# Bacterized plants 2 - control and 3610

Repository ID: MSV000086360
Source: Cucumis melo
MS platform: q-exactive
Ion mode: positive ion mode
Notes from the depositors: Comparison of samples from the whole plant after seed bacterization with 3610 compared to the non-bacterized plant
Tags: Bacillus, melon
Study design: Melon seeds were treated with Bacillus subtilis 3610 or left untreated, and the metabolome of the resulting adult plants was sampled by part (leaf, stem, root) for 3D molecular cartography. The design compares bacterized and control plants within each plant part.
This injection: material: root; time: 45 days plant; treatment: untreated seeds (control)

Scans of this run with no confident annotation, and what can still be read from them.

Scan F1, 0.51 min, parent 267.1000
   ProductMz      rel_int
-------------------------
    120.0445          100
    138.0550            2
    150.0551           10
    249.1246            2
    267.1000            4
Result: Tentative formulas, best first: C9H19N2O5S+ (score 0.20, explains 92%).

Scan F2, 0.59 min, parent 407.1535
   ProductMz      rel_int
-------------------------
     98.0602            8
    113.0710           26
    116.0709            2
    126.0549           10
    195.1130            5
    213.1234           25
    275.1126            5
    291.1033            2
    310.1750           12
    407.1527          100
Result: Ion formula C15H28NaO11+; adduct and structure open. This ion alone may not settle the call.

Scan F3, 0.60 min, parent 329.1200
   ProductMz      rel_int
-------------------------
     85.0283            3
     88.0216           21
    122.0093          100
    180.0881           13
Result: Tentative formulas, best first: C11H25N2O5S2+ (score 0.29, explains 100%).

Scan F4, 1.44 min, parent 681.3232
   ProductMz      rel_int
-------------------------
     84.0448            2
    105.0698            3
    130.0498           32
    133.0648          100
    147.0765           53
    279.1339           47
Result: Fragments with one fitting formula: 147.0765 C5H11N2O3+, 130.0498 C5H8NO3+. Tentative formulas, best first: C33H49N2O13+ (score 0.09, explains 86%).

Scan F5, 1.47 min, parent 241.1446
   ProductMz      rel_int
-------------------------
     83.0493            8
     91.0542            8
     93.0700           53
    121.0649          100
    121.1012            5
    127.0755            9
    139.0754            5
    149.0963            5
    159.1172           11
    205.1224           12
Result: Likely formula C13H20O4 ([M+H]+, ion C13H21O4+).
Peak assignments: 83.0493 = C5H7O+; 91.0542 = C7H7+; 93.0700 = C7H9+; 121.0649 = C8H9O+; 121.1012 = C9H13+; 127.0755 = C7H11O2+; 139.0754 = C8H11O2+; 149.0963 = C10H13O+ loss of C3H8O3; 159.1172 = C12H15+ loss of CH6O4; 205.1224 = C13H17O2+ loss of 2 H2O

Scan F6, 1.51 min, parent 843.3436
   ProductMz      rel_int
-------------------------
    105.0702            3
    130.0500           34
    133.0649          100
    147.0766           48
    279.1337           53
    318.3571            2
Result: Fragments with one fitting formula: 147.0766 C5H11N2O3+, 130.0500 C5H8NO3+.

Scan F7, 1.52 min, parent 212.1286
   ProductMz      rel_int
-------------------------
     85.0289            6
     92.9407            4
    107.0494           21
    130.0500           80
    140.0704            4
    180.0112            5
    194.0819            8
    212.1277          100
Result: Ion formula probably C11H18NO3+. This ion alone may not settle the call.
Peak assignments: 85.0289 = C4H5O2+; 107.0494 = C7H7O+; 130.0500 = C5H8NO3+ loss of C6H10; 140.0704 = C7H10NO2+ loss of C4H8O; 212.1277 = precursor

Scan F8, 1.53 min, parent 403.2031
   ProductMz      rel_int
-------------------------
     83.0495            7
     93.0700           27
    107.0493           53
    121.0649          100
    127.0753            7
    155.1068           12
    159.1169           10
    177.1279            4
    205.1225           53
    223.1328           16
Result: Tentative formulas, best first: C23H32O4P+ (score 0.54, explains 93%); C25H27N2O3+ (score 0.14, explains 93%). Top candidate: [M+H]+ of C23H31O4P. If C23H32O4P+: fragment formulas: 159.1169 C12H15+, 121.0649 C8H9O+, 107.0493 C7H7O+, 93.0700 C7H9+, 83.0495 C5H7O+.

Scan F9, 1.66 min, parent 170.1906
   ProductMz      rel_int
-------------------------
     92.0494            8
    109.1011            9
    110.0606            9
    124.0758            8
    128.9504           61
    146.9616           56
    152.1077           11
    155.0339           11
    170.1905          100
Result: Ion formula probably C11H24N+. The call may need more than this one scan.

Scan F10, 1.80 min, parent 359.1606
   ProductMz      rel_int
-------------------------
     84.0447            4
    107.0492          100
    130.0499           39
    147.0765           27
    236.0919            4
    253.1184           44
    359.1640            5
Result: Likely formula C19H22N2O5 ([M+H]+, ion C19H23N2O5+).
Peak assignments: 84.0447 = C4H6NO+; 107.0492 = C7H7O+; 130.0499 = C5H8NO3+; 147.0765 = C5H11N2O3+; 253.1184 = C12H17N2O4+; 359.1640 = precursor

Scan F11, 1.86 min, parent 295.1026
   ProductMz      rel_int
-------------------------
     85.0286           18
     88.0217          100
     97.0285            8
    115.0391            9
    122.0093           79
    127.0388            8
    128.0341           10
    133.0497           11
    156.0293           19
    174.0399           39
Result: Precursor loses C6H10O5 to 133.0497. Fragments with one fitting formula: 128.0341 C5H6NO3+, 115.0391 C5H7O3+, 85.0286 C4H5O2+.

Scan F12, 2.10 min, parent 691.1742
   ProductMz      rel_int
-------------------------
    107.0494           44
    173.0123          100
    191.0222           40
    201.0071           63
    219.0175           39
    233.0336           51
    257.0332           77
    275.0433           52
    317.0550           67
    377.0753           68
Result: Fragments with one fitting formula: 107.0494 C7H7O+. Tentative formulas, best first: C25H41O18P2+ (score 0.09, explains 100%).

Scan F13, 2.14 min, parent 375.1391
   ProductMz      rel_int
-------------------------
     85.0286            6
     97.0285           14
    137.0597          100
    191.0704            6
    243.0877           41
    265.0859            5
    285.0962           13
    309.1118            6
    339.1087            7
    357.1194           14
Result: Fragments with one fitting formula: 85.0286 C4H5O2+.

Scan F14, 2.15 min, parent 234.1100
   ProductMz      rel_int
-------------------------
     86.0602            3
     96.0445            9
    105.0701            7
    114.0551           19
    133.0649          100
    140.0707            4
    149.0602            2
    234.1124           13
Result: Fragments with one fitting formula: 114.0551 C5H8NO2+, 105.0701 C8H9+. Tentative formulas, best first: C11H17NNaO3+ (score 0.10, explains 96%).

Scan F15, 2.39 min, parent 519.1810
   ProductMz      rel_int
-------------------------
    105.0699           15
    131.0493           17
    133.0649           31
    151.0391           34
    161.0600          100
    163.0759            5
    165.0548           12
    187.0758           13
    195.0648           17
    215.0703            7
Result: Fragments with one fitting formula: 105.0699 C8H9+. Tentative formulas, best first: C33H27O6+ (score 0.50, explains 86%); C19H32N2NaO13+ (score 0.25, explains 92%).

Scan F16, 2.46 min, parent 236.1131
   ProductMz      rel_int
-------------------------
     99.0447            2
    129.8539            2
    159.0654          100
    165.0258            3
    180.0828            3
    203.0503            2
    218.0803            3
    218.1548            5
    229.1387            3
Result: [M+NH4]+ of C9H14O6; probably triacetin, CC(=O)OCC(COC(C)=O)OC(C)=O or a near isomer.
Peak assignments: 159.0654 = C7H11O4+ loss of C2H7NO2
Possible structures for C9H14O6 [M+NH4]+ (probability): triacetin, CC(=O)OCC(COC(C)=O)OC(C)=O 0.40; 1,1-diacetyloxypropan-2-yl acetate, CC(=O)OC(C)C(OC(C)=O)OC(C)=O 0.04; something else 0.56

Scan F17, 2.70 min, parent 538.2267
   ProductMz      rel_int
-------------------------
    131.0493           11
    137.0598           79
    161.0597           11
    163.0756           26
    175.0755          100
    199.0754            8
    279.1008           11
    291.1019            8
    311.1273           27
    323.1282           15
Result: Tentatively COc1cc(C2Oc3c(OC)cc(C=CCO)cc3C2COC2OC(CO)C(O)C(O)C2O)ccc1O or a related isomer (C26H32O11, [M+NH4]+). Likely class: 2-arylbenzofuran flavonoids.
Peak assignments: 131.0493 = C9H7O+; 137.0598 = C8H9O2+; 161.0597 = C10H9O2+; 163.0756 = C10H11O2+; 175.0755 = C11H11O2+; 199.0754 = C13H11O2+; 279.1008 = C18H15O3+; 291.1019 = C19H15O3+; 311.1273 = C19H19O4+
Possible structures for C26H32O11 [M+NH4]+ (probability): Dehydrodiconiferyl alcohol 4-O-beta-D-glucopyranoside, COc1cc(C2Oc3c(OC)cc(C=CCO)cc3C2CO)ccc1OC1OC(CO)C(O)C(O)C1O 0.30; COc1cc(C2Oc3c(OC)cc(C=CCO)cc3C2COC2OC(CO)C(O)C(O)C2O)ccc1O 0.05; COc1cc(C2Oc3c(OC)cc(C=CCOC4OC(CO)C(O)C(O)C4O)cc3C2CO)ccc1O 0.05; something else 0.60

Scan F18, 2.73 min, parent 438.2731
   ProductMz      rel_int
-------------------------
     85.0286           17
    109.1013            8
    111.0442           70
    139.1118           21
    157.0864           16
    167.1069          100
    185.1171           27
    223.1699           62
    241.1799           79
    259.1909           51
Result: Fragments with one fitting formula: 157.0864 C8H13O3+, 109.1013 C8H13+, 85.0286 C4H5O2+.

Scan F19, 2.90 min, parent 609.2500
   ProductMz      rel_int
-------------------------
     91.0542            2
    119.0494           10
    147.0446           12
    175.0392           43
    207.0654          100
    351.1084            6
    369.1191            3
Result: Likely formula C30H40O13 ([M+H]+, ion C30H41O13+).
Peak assignments: 119.0494 = C8H7O+; 147.0446 = C9H7O2+; 175.0392 = C10H7O3+; 207.0654 = C11H11O4+; 351.1084 = C17H19O8+

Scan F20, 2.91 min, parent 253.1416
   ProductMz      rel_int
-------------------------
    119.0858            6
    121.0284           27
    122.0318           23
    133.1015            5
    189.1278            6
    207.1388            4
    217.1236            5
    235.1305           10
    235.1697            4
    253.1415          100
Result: Likely formula C12H22O4 ([M+Na]+, ion C12H22NaO4+).

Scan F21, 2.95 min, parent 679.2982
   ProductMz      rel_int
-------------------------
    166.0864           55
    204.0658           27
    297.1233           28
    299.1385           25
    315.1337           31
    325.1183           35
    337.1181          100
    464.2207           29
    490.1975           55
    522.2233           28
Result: Tentatively Hv-NCC-1, COC(=O)C1C(=O)c2c([nH]c(Cc3[nH]c(C=O)c(C)c3CCO)c2C)C1c1[nH]c(CC2NC(=O)C(C(O)CO)=C2C)c(C)c1CCC(=O)O (C35H42N4O10, [M+H]+). Likely class: Tetrapyrroles and derivatives.
Peak assignments: 166.0864 = C9H12NO2+; 204.0658 = C11H10NO3+; 297.1233 = C17H17N2O3+; 299.1385 = C17H19N2O3+; 315.1337 = C17H19N2O4+; 325.1183 = C18H17N2O4+; 337.1181 = C19H17N2O4+; 490.1975 = C27H28N3O6+; 522.2233 = C28H32N3O7+
Possible structures for C35H42N4O10 [M+H]+ (probability): Hv-NCC-1, COC(=O)C1C(=O)c2c([nH]c(Cc3[nH]c(C=O)c(C)c3CCO)c2C)C1c1[nH]c(CC2NC(=O)C(C(O)CO)=C2C)c(C)c1CCC(=O)O 0.55; something else 0.45

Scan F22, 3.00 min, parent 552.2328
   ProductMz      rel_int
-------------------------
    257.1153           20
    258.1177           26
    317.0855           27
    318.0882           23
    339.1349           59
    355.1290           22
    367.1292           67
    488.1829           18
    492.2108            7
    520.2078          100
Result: Likely formula C29H33N3O8 ([M+H]+, ion C29H34N3O8+). A better scan would help confirm this.
Peak assignments: 257.1153 = C14H15N3O2+•; 258.1177 = C8H20NO8+; 317.0855 = C11H15N3O8+•; 318.0882 = C18H12N3O3+; 339.1349 = C19H19N2O4+; 355.1290 = C19H19N2O5+; 367.1292 = C20H19N2O5+; 488.1829 = C27H26N3O6+ loss of C2H8O2; 492.2108 = C27H30N3O6+ loss of C2H4O2; 520.2078 = C28H30N3O7+ loss of CH4O

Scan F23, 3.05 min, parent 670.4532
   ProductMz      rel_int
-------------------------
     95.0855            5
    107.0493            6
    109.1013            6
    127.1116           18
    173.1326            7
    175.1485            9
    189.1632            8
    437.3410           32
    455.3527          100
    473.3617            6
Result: Likely formula C36H60O10 ([M+NH4]+, ion C36H64NO10+). Much of the strong signal is not assigned to this ion.

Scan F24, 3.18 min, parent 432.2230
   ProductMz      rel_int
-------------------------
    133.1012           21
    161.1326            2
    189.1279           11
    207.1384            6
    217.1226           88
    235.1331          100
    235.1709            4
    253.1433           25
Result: Likely formula C20H30O9 ([M+NH4]+, ion C20H34NO9+).
Peak assignments: 133.1012 = C10H13+; 189.1279 = C13H17O+; 207.1384 = C13H19O2+; 217.1226 = C14H17O2+; 235.1331 = C14H19O3+; 253.1433 = C14H21O4+

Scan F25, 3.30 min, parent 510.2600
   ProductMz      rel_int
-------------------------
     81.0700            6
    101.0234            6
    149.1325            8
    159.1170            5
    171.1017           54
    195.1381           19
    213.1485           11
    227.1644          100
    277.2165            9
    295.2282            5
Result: Fragments with one fitting formula: 159.1170 C12H15+, 149.1325 C11H17+, 101.0234 C4H5O3+, 81.0700 C6H9+. Tentative formulas, best first: C26H41NO7P+ (score 0.15, explains 100%).

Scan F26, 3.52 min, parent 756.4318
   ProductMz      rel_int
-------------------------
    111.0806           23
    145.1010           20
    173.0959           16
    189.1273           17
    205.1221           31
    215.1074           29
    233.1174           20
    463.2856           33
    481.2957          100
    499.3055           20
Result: Fragments with one fitting formula: 145.1010 C11H13+. Tentative formulas, best first: C42H62NO11+ (score 0.27, explains 100%).

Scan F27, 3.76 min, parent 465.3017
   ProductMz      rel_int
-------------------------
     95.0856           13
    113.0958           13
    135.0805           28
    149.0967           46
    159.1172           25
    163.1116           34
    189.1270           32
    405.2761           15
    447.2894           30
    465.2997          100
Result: Ion formula probably C30H41O4+.
Peak assignments: 95.0856 = C7H11+; 113.0958 = C7H13O+; 135.0805 = C9H11O+; 149.0967 = C10H13O+; 159.1172 = C12H15+; 163.1116 = C11H15O+; 189.1270 = C13H17O+; 447.2894 = C30H39O3+ loss of H2O; 465.2997 = precursor

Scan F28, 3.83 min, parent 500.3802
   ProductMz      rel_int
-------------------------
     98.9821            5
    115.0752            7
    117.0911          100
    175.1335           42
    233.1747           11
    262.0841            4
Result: Likely PPG (8), CC(O)COC(C)COC(C)COC(C)COC(C)COC(C)COC(C)COC(C)CO (C24H50O9, [M+NH4]+). Likely class: Organooxygen compounds.
Peak assignments: 115.0752 = C6H11O2+; 117.0911 = C6H13O2+; 175.1335 = C9H19O3+; 233.1747 = C12H25O4+
Possible structures for C24H50O9 [M+NH4]+ (probability): PPG (8), CC(O)COC(C)COC(C)COC(C)COC(C)COC(C)COC(C)COC(C)CO 0.76; OCCCOCCCOCCCOCCCOCCCOCCCOCCCOCCCO 0.05; CC(O)COC(C)COC(C)COC(C)COCC(C)OCC(C)OCC(C)OCC(C)O 0.04; something else 0.15

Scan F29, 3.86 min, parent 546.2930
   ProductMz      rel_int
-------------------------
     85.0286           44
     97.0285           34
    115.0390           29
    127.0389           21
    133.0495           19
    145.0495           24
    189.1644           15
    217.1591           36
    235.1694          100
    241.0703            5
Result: Likely formula C26H40O11 ([M+NH4]+, ion C26H44NO11+). Likely class: Prenol lipids.
Peak assignments: 85.0286 = C4H5O2+; 97.0285 = C5H5O2+; 115.0390 = C5H7O3+; 127.0389 = C6H7O3+; 133.0495 = C5H9O4+; 145.0495 = C6H9O4+; 189.1644 = C14H21+; 217.1591 = C15H21O+; 235.1694 = C15H23O2+; 241.0703 = C11H13O6+

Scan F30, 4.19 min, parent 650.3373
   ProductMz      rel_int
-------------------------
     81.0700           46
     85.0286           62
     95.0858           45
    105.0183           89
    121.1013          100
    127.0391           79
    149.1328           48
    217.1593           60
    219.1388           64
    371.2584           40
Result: Likely formula C30H48O14 ([M+NH4]+, ion C30H52NO14+).
Peak assignments: 81.0700 = C6H9+; 85.0286 = C4H5O2+; 95.0858 = C7H11+; 105.0183 = C3H5O4+; 121.1013 = C9H13+; 127.0391 = C6H7O3+; 149.1328 = C11H17+; 217.1593 = C15H21O+; 219.1388 = C14H19O2+

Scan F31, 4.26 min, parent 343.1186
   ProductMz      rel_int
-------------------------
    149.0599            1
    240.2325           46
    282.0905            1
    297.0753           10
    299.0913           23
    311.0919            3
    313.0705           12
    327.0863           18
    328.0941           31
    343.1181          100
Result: Likely formula C19H18O6 ([M+H]+, ion C19H19O6+). Likely class: Flavonoids.
Peak assignments: 297.0753 = C17H13O5+ loss of C2H6O; 299.0913 = C17H15O5+ loss of C2H4O; 311.0919 = C18H15O5+ loss of CH4O; 313.0705 = C17H13O6+ loss of C2H6; 327.0863 = C18H15O6+ loss of CH4; 328.0941 = C18H16O6+•; 343.1181 = precursor

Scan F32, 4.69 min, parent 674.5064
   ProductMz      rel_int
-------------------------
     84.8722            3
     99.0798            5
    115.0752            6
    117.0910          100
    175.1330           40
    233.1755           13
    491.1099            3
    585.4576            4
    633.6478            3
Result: Likely PPG (11), CC(O)COC(C)COC(C)COC(C)COC(C)COC(C)COC(C)COC(C)COC(C)COC(C)COC(C)CO (C33H68O12, [M+NH4]+). Likely class: Organooxygen compounds.
Peak assignments: 99.0798 = C6H11O+; 115.0752 = C6H11O2+; 117.0910 = C6H13O2+; 175.1330 = C9H19O3+; 233.1755 = C12H25O4+
Possible structures for C33H68O12 [M+NH4]+ (probability): PPG (11), CC(O)COC(C)COC(C)COC(C)COC(C)COC(C)COC(C)COC(C)COC(C)COC(C)COC(C)CO 0.70; something else 0.30

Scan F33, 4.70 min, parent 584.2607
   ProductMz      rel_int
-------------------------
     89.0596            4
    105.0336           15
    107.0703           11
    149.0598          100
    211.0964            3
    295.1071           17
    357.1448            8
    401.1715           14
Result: Ion formula probably C30H38N3O9+.
Peak assignments: 105.0336 = C7H5O+; 107.0703 = C4H11O3+; 149.0598 = C9H9O2+; 295.1071 = C17H15N2O3+; 357.1448 = C19H21N2O5+; 401.1715 = C21H25N2O6+

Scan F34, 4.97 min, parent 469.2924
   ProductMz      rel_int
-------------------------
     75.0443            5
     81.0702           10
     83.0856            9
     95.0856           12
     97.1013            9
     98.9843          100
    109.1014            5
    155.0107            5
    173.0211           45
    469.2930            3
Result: A weak lead: LPG O-16:1, C22H45O8P, [M+H]+.
Peak assignments: 75.0443 = C3H7O2+; 81.0702 = C6H9+; 83.0856 = C6H11+; 95.0856 = C7H11+; 97.1013 = C7H13+; 98.9843 = H4O4P+; 109.1014 = C8H13+; 155.0107 = C3H8O5P+; 173.0211 = C3H10O6P+; 469.2930 = precursor
